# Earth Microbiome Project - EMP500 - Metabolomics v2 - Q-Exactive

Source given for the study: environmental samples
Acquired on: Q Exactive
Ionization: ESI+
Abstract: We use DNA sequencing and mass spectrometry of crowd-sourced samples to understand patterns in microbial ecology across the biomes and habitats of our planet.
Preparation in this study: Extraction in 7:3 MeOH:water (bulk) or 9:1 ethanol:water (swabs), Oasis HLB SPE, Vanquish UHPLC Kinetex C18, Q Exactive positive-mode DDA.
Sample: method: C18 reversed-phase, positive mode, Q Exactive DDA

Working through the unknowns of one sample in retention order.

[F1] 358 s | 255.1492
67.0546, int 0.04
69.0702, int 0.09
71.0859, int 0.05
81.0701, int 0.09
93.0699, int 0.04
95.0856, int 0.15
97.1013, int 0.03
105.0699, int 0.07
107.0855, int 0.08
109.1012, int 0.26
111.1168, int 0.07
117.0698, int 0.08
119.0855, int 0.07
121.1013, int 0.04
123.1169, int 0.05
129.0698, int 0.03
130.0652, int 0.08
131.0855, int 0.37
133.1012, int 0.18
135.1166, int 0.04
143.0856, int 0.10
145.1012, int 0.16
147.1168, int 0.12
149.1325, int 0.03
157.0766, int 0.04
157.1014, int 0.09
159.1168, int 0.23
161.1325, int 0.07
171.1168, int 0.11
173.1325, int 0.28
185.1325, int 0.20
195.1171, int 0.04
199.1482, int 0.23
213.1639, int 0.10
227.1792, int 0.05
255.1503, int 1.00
Tentative composition C16H19N2O+. Confidence 0.52.
Fragment ions: 67.0546 = C5H7+ | 69.0702 = C5H9+ | 71.0859 = C5H11+ | 81.0701 = C6H9+ | 93.0699 = C7H9+ | 95.0856 = C7H11+ | 97.1013 = C7H13+ | 105.0699 = C8H9+ | 107.0855 = C8H11+ | 109.1012 = C8H13+ | 111.1168 = C8H15+ | 117.0698 = C9H9+ | 119.0855 = C9H11+ | 123.1169 = C9H15+ | 129.0698 = C10H9+ | 130.0652 = C9H8N+ | 143.0856 = C11H11+ | 157.0766 = C10H9N2+ (C6H10O lost) | 161.1325 = C12H17+ (C4H2N2O lost) | 185.1325 = C14H17+ (C2H2N2O lost) | 195.1171 = C15H15+ (CH4N2O lost) | 199.1482 = C15H19+ (CN2O lost) | 255.1503 = C16H19N2O+ (precursor)

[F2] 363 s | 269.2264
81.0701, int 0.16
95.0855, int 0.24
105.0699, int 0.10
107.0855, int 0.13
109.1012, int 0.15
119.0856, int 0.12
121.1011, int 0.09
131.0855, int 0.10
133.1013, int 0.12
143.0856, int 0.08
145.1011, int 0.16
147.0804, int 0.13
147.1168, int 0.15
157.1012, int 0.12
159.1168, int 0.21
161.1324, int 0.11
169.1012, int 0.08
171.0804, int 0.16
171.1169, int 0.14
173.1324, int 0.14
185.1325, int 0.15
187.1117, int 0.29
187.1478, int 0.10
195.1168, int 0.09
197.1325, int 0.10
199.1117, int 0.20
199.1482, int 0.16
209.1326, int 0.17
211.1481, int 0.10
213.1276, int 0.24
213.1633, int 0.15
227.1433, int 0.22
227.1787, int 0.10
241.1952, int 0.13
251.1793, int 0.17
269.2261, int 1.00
Tentative composition C20H29+. Confidence 0.66.
Fragment ions: 81.0701 = C6H9+ | 95.0855 = C7H11+ | 105.0699 = C8H9+ | 107.0855 = C8H11+ | 109.1012 = C8H13+ | 119.0856 = C9H11+ | 143.0856 = C11H11+ | 161.1324 = C12H17+ | 169.1012 = C13H13+ | 185.1325 = C14H17+ (C6H12 lost) | 187.1478 = C14H19+ (C6H10 lost) | 197.1325 = C15H17+ (C5H12 lost) | 199.1482 = C15H19+ (C5H10 lost) | 211.1481 = C16H19+ (C4H10 lost) | 213.1633 = C16H21+ (C4H8 lost) | 227.1787 = C17H23+ (C3H6 lost) | 241.1952 = C18H25+ (C2H4 lost) | 269.2261 = C20H29+ (precursor)

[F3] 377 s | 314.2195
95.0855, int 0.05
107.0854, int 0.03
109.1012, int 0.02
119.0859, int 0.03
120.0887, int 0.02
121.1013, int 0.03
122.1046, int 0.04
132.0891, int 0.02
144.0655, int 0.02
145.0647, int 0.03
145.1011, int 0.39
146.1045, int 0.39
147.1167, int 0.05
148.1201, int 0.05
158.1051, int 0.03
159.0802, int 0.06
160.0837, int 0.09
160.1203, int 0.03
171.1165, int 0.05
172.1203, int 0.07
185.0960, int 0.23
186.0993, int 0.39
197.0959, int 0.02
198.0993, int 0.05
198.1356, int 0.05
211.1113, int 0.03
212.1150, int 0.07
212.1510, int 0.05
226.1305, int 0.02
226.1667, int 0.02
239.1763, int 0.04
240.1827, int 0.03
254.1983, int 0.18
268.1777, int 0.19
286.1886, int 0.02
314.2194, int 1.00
The ion is C21H29O2+. What was isolated is the M+1 isotope of that ion.

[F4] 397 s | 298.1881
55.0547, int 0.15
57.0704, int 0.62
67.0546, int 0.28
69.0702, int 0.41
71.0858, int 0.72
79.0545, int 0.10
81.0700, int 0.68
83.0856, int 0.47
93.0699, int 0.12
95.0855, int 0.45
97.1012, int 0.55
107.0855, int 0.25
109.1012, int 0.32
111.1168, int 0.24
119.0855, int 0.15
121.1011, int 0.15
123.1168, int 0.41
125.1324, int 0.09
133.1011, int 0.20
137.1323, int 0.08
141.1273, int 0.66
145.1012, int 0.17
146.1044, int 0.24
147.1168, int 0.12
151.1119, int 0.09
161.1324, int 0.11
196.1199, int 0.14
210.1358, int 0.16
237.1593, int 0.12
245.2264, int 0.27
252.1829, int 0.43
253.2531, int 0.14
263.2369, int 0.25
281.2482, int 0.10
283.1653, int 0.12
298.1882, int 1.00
Losses from the precursor: CH2O2 to 252.1829. Fragments with one fitting formula: 161.1324 C12H17+, 151.1119 C10H15O+, 141.1273 C9H17O+, 137.1323 C10H17+, 125.1324 C9H17+, 123.1168 C9H15+, 119.0855 C9H11+, 111.1168 C8H15+, 109.1012 C8H13+, 107.0855 C8H11+, 97.1012 C7H13+, 95.0855 C7H11+, 93.0699 C7H9+, 83.0856 C6H11+, 81.0700 C6H9+, 79.0545 C6H7+, 71.0858 C5H11+, 69.0702 C5H9+, 67.0546 C5H7+, 57.0704 C4H9+, 55.0547 C4H7+.

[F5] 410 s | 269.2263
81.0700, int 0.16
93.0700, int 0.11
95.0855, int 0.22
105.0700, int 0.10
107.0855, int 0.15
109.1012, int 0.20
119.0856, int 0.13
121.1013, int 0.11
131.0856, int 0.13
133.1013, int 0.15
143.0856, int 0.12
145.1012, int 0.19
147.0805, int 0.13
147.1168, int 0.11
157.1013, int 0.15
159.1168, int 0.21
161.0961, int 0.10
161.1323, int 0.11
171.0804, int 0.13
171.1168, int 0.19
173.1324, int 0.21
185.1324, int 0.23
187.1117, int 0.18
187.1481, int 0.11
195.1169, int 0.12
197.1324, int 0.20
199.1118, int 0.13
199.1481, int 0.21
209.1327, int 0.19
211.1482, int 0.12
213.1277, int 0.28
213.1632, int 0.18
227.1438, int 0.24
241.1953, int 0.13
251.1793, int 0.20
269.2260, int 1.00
The ion is C20H29+. Confidence 0.94.
Fragment ions: 81.0700 = C6H9+ | 93.0700 = C7H9+ | 95.0855 = C7H11+ | 105.0700 = C8H9+ | 107.0855 = C8H11+ | 109.1012 = C8H13+ | 119.0856 = C9H11+ | 143.0856 = C11H11+ | 161.1323 = C12H17+ | 185.1324 = C14H17+ (C6H12 lost) | 187.1481 = C14H19+ (C6H10 lost) | 197.1324 = C15H17+ (C5H12 lost) | 199.1481 = C15H19+ (C5H10 lost) | 211.1482 = C16H19+ (C4H10 lost) | 213.1632 = C16H21+ (C4H8 lost) | 241.1953 = C18H25+ (C2H4 lost) | 269.2260 = C20H29+ (precursor)

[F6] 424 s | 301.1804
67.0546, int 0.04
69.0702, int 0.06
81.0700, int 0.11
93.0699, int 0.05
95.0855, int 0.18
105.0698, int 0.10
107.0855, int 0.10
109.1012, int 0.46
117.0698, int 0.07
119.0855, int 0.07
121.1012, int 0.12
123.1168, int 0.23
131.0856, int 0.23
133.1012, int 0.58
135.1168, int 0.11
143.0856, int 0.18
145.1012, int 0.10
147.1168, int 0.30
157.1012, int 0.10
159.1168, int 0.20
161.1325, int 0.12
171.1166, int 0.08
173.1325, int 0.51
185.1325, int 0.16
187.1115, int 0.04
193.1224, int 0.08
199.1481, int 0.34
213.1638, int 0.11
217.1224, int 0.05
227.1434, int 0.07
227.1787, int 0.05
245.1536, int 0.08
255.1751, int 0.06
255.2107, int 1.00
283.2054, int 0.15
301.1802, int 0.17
The ion is C19H25O3+. Possibly formed in the source. Confidence 1.00.
Fragment ions: 67.0546 = C5H7+ | 69.0702 = C5H9+ | 81.0700 = C6H9+ | 93.0699 = C7H9+ | 95.0855 = C7H11+ | 105.0698 = C8H9+ | 107.0855 = C8H11+ | 109.1012 = C8H13+ | 117.0698 = C9H9+ | 119.0855 = C9H11+ | 123.1168 = C9H15+ | 143.0856 = C11H11+ | 161.1325 = C12H17+ | 185.1325 = C14H17+ | 187.1115 = C13H15O+ | 193.1224 = C12H17O2+ | 199.1481 = C15H19+ | 213.1638 = C16H21+ (C3H4O3 lost) | 217.1224 = C14H17O2+ (C5H8O lost) | 227.1434 = C16H19O+ (C3H6O2 lost) | 227.1787 = C17H23+ (C2H2O3 lost) | 245.1536 = C16H21O2+ (C3H4O lost) | 255.1751 = C18H23O+ (CH2O2 lost) | 301.1802 = C19H25O3+ (precursor)

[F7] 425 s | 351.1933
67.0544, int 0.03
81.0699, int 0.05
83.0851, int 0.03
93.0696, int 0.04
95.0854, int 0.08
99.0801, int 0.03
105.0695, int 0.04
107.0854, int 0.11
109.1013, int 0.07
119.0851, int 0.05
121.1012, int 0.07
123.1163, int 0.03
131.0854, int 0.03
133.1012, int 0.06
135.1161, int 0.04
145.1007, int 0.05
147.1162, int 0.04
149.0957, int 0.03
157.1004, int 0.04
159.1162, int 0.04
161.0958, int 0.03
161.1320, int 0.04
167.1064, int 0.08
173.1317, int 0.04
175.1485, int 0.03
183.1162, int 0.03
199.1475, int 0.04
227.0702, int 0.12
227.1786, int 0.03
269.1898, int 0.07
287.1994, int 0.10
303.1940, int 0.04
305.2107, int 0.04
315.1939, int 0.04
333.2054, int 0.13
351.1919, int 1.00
Likely formula C21H28O3 ([M+Na]+, ion C21H28NaO3+). Confidence 0.74.
Fragment ions: 67.0544 = C5H7+ | 81.0699 = C6H9+ | 83.0851 = C6H11+ | 93.0696 = C7H9+ | 95.0854 = C7H11+ | 99.0801 = C6H11O+ | 105.0695 = C8H9+ | 107.0854 = C8H11+ | 109.1013 = C8H13+ | 119.0851 = C9H11+ | 123.1163 = C9H15+ | 149.0957 = C10H13O+ | 161.0958 = C11H13O+ | 161.1320 = C12H17+ | 167.1064 = C10H15O2+ | 175.1485 = C13H19+ | 183.1162 = C14H15+ | 199.1475 = C15H19+ | 227.1786 = C17H23+ | 269.1898 = C19H25O+ (C2H3NaO2 lost) | 351.1919 = C21H28NaO3+ (precursor)

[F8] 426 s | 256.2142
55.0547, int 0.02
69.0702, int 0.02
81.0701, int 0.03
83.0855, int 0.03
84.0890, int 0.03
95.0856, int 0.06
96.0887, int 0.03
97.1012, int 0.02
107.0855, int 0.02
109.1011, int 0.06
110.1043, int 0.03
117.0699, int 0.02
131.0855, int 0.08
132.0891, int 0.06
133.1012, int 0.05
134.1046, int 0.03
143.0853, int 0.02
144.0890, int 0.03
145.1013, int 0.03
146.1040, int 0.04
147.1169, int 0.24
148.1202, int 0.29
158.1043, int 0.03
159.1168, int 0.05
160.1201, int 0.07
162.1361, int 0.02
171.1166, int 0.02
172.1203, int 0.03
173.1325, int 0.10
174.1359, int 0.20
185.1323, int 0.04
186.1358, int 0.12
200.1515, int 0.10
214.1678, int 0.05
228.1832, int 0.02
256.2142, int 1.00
Losses from the precursor: C3H6 to 214.1678, C4H8 to 200.1515. Fragments with one fitting formula: 55.0547 C4H7+.

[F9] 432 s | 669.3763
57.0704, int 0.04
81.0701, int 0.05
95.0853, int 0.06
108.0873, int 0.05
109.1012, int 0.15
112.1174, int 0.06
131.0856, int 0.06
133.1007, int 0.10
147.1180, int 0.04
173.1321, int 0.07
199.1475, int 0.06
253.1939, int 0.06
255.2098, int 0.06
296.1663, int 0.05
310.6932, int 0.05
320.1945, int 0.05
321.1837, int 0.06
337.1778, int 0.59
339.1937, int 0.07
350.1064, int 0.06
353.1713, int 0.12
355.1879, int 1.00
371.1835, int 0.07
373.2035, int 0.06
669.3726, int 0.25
Fragments with one fitting formula: 109.1012 C8H13+, 95.0853 C7H11+.

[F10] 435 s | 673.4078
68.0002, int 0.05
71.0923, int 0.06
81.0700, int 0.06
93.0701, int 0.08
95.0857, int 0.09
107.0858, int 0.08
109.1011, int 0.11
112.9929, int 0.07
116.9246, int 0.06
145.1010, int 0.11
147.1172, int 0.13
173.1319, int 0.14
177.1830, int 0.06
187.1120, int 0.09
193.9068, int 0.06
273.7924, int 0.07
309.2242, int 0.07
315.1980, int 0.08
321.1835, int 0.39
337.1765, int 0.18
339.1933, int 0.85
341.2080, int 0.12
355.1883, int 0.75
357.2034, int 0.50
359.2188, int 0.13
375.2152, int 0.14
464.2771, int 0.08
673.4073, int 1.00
Tentative composition C40H58NaO7+. Confidence 0.73.
Fragment ions: 81.0700 = C6H9+ | 93.0701 = C7H9+ | 95.0857 = C7H11+ | 107.0858 = C8H11+ | 109.1011 = C8H13+ | 187.1120 = C13H15O+ | 321.1835 = C20H26NaO2+ | 337.1765 = C20H26NaO3+ | 339.1933 = C20H28NaO3+ | 341.2080 = C20H30NaO3+ | 355.1883 = C20H28NaO4+ | 357.2034 = C20H30NaO4+ | 359.2188 = C20H32NaO4+ | 375.2152 = C20H32NaO5+ | 673.4073 = C40H58NaO7+ (precursor)
Candidates for C40H58O7 [M+Na]+, with the chance of each: CC1=CC2OC(OOC3OC4C=C(C)CCC=C(C)CCC5OC5(C)CC(O)C4=C3C)C(C)=C2CCC2(C)OC2CCC(C)=CCC1 (in silico) (4%) | CC1=CC2OC(OOC3OC4C=C(CO)CCC=C(C)CCC5OC5(C)CCC4=C3C)C(C)=C2CCC2(C)OC2CCC(C)=CCC1 (in silico) (3%) | CC1=CC2OC(OOC3OC4C=C(C)CC(O)C=C(C)CCC5OC5(C)CCC4=C3C)C(C)=C2CCC2(C)OC2CCC(C)=CCC1 (in silico) (3%) | none of these (90%)

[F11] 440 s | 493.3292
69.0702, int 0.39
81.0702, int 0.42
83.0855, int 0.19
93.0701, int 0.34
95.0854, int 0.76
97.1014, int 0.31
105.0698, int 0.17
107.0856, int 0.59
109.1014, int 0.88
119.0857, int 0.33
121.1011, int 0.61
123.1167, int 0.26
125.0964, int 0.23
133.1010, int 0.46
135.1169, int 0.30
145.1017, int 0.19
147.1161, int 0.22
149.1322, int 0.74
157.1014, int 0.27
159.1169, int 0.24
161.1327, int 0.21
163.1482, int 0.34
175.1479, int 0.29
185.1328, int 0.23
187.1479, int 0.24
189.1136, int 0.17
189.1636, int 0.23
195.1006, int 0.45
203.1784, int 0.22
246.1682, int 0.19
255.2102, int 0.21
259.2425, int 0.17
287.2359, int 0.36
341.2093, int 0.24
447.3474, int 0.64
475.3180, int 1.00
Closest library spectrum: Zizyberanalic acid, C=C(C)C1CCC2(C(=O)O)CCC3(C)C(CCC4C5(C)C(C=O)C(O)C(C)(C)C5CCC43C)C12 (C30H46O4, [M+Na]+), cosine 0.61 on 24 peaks; too weak to name it. Candidate ion formulas, none certain: C25H50O7P+, score 0.80; C30H46NaO4+, score 0.17. The first would be C25H49O7P as [M+H]+. Assuming C25H50O7P+: fragments: 475.3180 C25H48O6P+, 341.2093 C15H34O6P+, 259.2425 C19H31+, 255.2102 C19H27+, 189.1636 C14H21+, 187.1479 C14H19+, 185.1328 C14H17+, 175.1479 C13H19+, 163.1482 C12H19+, 161.1327 C12H17+, 149.1322 C11H17+, 125.0964 C8H13O+, 123.1167 C9H15+, 119.0857 C9H11+, 109.1014 C8H13+, 107.0856 C8H11+, 105.0698 C8H9+, 97.1014 C7H13+, 95.0854 C7H11+, 93.0701 C7H9+, 83.0855 C6H11+, 81.0702 C6H9+, 69.0702 C5H9+. Losses from the precursor: H2O to 475.3180.

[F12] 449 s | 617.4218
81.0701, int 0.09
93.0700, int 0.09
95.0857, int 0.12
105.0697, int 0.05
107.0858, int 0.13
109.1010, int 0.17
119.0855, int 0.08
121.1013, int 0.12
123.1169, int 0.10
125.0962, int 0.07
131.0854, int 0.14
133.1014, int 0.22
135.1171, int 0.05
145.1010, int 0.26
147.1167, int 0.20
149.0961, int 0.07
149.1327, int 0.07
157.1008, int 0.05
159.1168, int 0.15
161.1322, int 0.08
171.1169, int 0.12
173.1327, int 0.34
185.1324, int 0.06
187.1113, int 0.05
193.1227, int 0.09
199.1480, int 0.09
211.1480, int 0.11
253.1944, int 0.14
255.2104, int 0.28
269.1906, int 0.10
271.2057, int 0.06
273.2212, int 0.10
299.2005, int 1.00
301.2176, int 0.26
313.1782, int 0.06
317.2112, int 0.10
Tentative composition C40H57O5+. The call may need more than this one scan. Confidence 0.55.
Fragment ions: 81.0701 = C6H9+ | 93.0700 = C7H9+ | 95.0857 = C7H11+ | 105.0697 = C8H9+ | 107.0858 = C8H11+ | 109.1010 = C8H13+ | 119.0855 = C9H11+ | 123.1169 = C9H15+ | 125.0962 = C8H13O+ | 149.0961 = C10H13O+ | 149.1327 = C11H17+ | 161.1322 = C12H17+ | 185.1324 = C14H17+ | 187.1113 = C13H15O+ | 193.1227 = C12H17O2+ | 199.1480 = C15H19+ | 211.1480 = C16H19+ | 253.1944 = C19H25+ | 255.2104 = C19H27+ | 269.1906 = C19H25O+ | 271.2057 = C19H27O+ | 273.2212 = C19H29O+ | 299.2005 = C20H27O2+ | 317.2112 = C20H29O3+

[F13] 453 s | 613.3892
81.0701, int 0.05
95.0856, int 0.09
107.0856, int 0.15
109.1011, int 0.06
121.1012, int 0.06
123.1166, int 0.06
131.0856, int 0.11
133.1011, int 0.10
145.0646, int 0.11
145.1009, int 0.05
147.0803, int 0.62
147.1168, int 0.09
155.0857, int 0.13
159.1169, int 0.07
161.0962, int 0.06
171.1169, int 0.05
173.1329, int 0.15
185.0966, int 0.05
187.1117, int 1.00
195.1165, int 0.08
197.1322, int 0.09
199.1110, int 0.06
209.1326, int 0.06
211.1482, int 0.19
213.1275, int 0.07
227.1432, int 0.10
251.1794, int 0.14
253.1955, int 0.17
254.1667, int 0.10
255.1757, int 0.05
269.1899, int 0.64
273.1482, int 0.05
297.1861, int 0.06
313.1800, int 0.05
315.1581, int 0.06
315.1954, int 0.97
Candidate ion formulas, none certain: C40H53O5+, score 0.81. The first would be C40H52O5 as [M+H]+. Assuming C40H53O5+: peaks explained: 315.1954 C20H27O3+, 313.1800 C20H25O3+, 273.1482 C17H21O3+, 269.1899 C19H25O+, 253.1955 C19H25+, 251.1794 C19H23+, 227.1432 C16H19O+, 213.1275 C15H17O+, 211.1482 C16H19+, 209.1326 C16H17+, 199.1110 C14H15O+, 197.1322 C15H17+, 195.1165 C15H15+, 187.1117 C13H15O+, 185.0966 C13H13O+, 161.0962 C11H13O+, 155.0857 C12H11+, 147.0803 C10H11O+, 145.0646 C10H9O+, 123.1166 C9H15+, 109.1011 C8H13+, 107.0856 C8H11+, 95.0856 C7H11+, 81.0701 C6H9+.

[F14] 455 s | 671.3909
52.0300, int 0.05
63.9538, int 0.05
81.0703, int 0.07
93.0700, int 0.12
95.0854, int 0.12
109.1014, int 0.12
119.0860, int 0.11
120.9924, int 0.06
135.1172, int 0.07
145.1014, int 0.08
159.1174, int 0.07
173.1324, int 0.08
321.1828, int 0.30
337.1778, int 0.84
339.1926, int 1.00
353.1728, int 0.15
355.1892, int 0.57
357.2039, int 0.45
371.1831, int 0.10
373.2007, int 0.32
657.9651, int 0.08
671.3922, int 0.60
Likely formula C40H56O7 ([M+Na]+, ion C40H56NaO7+). Confidence 0.88.
Fragment ions: 81.0703 = C6H9+ | 93.0700 = C7H9+ | 95.0854 = C7H11+ | 109.1014 = C8H13+ | 119.0860 = C9H11+ | 321.1828 = C20H26NaO2+ | 337.1778 = C20H26NaO3+ | 339.1926 = C20H28NaO3+ | 353.1728 = C20H26NaO4+ | 357.2039 = C20H30NaO4+ | 371.1831 = C20H28NaO5+ | 373.2007 = C22H29O5+ | 671.3922 = C40H56NaO7+ (precursor)

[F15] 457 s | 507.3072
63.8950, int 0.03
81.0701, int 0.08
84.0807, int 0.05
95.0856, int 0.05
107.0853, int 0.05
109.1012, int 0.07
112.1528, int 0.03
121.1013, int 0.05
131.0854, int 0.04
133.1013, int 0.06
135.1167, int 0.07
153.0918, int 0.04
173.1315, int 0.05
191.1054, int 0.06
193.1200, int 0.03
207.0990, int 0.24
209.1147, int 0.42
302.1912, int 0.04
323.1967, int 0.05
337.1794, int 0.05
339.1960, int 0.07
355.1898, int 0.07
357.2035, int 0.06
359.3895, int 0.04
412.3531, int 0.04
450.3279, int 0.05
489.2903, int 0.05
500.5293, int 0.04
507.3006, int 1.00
Fragments with one fitting formula: 109.1012 C8H13+, 107.0853 C8H11+, 95.0856 C7H11+, 84.0807 C5H10N+, 81.0701 C6H9+.
